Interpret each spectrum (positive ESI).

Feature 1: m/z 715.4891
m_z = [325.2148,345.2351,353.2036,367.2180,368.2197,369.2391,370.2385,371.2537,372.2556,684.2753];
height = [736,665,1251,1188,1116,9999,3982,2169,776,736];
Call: Ranked ion formulas (unconfirmed): C41H67N2O8+ 0.09. Observed at 7.1 min.

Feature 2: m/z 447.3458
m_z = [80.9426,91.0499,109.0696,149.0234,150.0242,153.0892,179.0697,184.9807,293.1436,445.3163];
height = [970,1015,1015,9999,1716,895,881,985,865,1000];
label = ["","","","C8H5O3+","","","C10H11O3+","","",""]
Call: Tentative composition C28H47O4+. Likely class: Benzene and substituted derivatives. Observed at 10.0 min.
Ranked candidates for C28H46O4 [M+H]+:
Didecyl phthalate, CCCCCCCCCCOC(=O)c1ccccc1C(=O)OCCCCCCCCCC: 0.07
bis(2-propylheptyl) benzene-1,2-dicarboxylate, CCCCCC(CCC)COC(=O)c1ccccc1C(=O)OCC(CCC)CCCCC: 0.05
other: 0.88

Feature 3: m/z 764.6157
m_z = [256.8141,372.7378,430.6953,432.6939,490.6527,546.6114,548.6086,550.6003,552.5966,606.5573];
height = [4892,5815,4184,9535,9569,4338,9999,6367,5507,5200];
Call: Tentative composition C42H87NO8P+. Some main peaks are unassigned, so the spectrum may be mixed. Observed at 10.9 min.

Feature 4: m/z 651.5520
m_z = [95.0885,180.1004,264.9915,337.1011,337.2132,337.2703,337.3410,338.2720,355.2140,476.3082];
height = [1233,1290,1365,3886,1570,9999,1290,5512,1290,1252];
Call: Tentative composition C38H76NaO6+. Observed at 7.4 min.

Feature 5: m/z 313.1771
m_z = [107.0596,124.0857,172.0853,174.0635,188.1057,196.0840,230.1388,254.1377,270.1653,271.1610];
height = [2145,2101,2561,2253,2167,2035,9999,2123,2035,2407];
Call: No annotation. Observed at 13.1 min.

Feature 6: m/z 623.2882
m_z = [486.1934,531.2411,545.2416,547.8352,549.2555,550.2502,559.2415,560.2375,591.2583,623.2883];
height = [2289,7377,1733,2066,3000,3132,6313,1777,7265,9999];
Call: Tentative composition C36H39N4O6+. This scan alone may not settle the call. Observed at 8.1 min.

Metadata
Organism listed for the study: Porites
Instrument: maXis
Method: maXis QTOF
Dataset: Coral Interface Metabolomics
Tags: Coral
